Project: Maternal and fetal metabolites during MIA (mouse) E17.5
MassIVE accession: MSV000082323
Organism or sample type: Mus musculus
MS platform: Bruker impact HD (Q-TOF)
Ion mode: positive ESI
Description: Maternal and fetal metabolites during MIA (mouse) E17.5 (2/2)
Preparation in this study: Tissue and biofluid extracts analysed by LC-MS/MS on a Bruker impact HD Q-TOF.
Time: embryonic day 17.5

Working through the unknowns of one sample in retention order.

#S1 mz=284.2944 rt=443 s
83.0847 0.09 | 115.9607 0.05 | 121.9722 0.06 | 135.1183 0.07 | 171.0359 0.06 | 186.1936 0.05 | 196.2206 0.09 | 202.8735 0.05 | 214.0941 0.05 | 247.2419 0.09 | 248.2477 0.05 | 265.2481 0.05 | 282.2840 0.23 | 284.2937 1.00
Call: Ion formula probably C18H38NO+.

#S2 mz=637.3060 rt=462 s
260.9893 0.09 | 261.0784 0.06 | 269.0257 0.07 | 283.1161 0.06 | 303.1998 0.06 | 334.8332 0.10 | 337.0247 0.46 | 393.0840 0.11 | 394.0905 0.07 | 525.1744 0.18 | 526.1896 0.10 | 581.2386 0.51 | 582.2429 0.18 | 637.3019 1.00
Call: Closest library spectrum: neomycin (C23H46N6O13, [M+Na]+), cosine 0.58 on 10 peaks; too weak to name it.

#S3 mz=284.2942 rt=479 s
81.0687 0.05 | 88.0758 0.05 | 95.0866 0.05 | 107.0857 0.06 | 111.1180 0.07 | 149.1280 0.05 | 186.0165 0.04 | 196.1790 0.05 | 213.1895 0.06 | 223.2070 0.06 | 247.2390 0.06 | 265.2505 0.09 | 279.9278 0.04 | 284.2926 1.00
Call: Ion formula probably C18H38NO+.
